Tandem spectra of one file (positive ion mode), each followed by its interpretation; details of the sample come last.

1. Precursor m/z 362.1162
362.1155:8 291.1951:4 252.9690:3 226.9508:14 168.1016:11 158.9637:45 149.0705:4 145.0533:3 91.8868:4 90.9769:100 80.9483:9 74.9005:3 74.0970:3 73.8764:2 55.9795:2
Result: Composition C17H20N3O4S+; not identified further. Another ion of the same compound would help confirm this. Much of the strong signal is not assigned to this ion. Observed at 197 s.

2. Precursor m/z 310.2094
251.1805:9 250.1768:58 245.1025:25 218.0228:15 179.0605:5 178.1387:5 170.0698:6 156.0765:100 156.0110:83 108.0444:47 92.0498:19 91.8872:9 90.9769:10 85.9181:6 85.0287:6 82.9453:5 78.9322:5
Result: Fragments with one fitting formula: 108.0444 C6H6NO+, 92.0498 C6H6N+, 85.0287 C4H5O2+. Observed at 199 s.

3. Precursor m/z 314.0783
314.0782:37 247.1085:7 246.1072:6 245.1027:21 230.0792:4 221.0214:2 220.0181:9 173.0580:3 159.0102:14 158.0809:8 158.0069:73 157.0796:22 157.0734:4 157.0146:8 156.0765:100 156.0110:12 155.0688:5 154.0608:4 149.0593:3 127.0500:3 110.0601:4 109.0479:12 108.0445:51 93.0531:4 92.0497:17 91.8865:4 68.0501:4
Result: Fragments with one fitting formula: 156.0765 C6H10N3O2+, 108.0445 C6H6NO+, 92.0497 C6H6N+. Observed at 202 s.

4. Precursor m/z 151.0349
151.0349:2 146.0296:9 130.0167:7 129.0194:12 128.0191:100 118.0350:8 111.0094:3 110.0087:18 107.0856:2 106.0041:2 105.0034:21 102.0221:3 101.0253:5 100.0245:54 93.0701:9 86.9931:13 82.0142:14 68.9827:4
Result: Reads as magnesium adduct ion (MgC5H7N2O2+). (p = 0.79). Observed at 203 s.

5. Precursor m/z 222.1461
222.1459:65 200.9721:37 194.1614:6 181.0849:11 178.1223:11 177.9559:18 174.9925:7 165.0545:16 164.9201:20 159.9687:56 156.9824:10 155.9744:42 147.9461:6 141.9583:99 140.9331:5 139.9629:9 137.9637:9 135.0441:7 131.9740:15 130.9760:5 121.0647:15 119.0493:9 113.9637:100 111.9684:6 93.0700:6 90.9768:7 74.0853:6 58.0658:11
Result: Reads as inorganic or metal-containing ion. (p = 0.80). Observed at 203 s.

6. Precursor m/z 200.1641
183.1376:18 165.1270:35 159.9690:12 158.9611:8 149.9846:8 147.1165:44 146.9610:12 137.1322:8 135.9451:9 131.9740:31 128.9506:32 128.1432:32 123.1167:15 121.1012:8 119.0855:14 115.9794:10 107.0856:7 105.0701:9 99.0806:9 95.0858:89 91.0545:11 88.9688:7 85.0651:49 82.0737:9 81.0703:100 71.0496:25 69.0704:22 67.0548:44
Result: Composition C11H22NO2+; not identified further. A better scan would help confirm this. (p = 0.94). Observed at 204 s.
Peak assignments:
  m/z 183.1376 C11H19O2+
  m/z 165.1270 C11H17O+
  m/z 147.1165 C11H15+
  m/z 137.1322 C10H17+
  m/z 123.1167 C9H15+
  m/z 121.1012 C9H13+
  m/z 119.0855 C9H11+
  m/z 107.0856 C8H11+
  m/z 105.0701 C8H9+
  m/z 99.0806 C6H11O+
  m/z 95.0858 C7H11+
  m/z 91.0545 C7H7+
  m/z 85.0651 C5H9O+
  m/z 81.0703 C6H9+
  m/z 71.0496 C4H7O+
  m/z 69.0704 C5H9+
  m/z 67.0548 C5H7+

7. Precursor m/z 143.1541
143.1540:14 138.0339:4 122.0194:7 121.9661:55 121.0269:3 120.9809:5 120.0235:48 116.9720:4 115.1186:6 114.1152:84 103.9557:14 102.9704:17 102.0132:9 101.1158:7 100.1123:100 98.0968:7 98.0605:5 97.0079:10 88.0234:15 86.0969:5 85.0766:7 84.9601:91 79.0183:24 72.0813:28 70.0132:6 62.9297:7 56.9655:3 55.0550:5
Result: Ion C8H19N2+, likely [M+H]+ of C8H18N2; structure open. Much of the strong signal is not assigned to this ion. Observed at 207 s.

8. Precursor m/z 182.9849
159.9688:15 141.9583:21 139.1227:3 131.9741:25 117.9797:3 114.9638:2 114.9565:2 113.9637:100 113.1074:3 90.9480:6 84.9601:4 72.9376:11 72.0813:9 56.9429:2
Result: Reads as inorganic or metal-containing ion. (p = 0.80). Observed at 208 s.

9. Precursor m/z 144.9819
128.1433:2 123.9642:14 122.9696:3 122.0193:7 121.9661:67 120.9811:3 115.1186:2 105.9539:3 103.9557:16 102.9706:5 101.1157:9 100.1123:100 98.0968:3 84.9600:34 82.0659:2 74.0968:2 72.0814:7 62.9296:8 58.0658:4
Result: Reads as inorganic or metal-containing ion. (p = 0.80). Observed at 209 s.

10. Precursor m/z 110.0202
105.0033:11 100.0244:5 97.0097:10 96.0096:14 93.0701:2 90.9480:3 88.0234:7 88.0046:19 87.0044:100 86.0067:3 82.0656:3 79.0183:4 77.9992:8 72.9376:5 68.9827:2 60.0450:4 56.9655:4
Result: Reads as magnesium adduct ion (MgC2H4N3O+). (p = 0.91). Observed at 210 s.

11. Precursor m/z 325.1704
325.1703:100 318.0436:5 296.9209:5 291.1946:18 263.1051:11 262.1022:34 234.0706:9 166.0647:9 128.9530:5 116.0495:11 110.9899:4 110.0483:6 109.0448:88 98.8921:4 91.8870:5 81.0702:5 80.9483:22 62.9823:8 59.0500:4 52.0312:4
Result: [M+H]+ of C20H21FN2O, probably Citalopram, CN(C)CCCC1(c2ccc(F)cc2)OCc2cc(C#N)ccc21. Class: Benzene and substituted derivatives. (p = 0.73). Observed at 211 s.
Peak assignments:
  m/z 325.1703 C20H22FN2O+ precursor
  m/z 262.1022 C18H13FN+
  m/z 166.0647 C12H8N+
  m/z 116.0495 C8H6N+
  m/z 109.0448 C7H6F+ fluorobenzyl
  m/z 81.0702 C6H9+
  m/z 59.0500 C3H7O+
Candidates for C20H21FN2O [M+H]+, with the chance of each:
  Citalopram, CN(C)CCCC1(c2ccc(F)cc2)OCc2cc(C#N)ccc21 73%
  [C-]#[N+]c1ccc2c(c1)COC2(CCCN(C)C)c1ccc(F)cc1 (in silico) 3%
  other 24%

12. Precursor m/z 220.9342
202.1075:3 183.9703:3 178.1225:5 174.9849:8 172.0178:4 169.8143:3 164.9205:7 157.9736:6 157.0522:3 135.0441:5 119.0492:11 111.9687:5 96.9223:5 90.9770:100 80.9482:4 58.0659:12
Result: Reads as inorganic or metal-containing ion. A better scan would help confirm this. (p = 0.78). Observed at 213 s.

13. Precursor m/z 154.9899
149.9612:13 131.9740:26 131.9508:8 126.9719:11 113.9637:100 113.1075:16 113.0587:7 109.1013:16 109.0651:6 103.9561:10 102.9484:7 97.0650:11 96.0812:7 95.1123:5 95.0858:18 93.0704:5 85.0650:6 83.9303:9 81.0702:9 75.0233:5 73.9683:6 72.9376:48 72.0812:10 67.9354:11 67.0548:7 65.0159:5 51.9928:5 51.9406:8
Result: Reads as iron adduct ion (FeC4H7N2O+). (p = 0.97). Observed at 214 s.

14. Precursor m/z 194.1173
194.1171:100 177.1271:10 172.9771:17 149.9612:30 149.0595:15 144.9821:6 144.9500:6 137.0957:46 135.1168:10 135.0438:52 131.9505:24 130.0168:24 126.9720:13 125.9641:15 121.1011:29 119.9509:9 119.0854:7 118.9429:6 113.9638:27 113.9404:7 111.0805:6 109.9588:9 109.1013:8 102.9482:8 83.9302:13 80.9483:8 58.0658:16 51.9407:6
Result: Ion C11H16NO2+, likely [M+H]+ of C11H15NO2; structure open. Observed at 214 s.

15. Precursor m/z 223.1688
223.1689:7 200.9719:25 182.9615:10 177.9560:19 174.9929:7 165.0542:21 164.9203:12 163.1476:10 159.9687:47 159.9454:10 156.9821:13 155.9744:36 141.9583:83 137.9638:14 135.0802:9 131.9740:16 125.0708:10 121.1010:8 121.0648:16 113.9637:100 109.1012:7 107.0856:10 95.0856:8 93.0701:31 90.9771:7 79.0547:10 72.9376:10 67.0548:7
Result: Ion C14H23O2+, likely [M+H]+ of C14H22O2; structure open. Much of the strong signal is not assigned to this ion. Observed at 215 s.

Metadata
Organism: Homo sapiens
Instrument: Q Exactive
Material: blood plasma
Dataset: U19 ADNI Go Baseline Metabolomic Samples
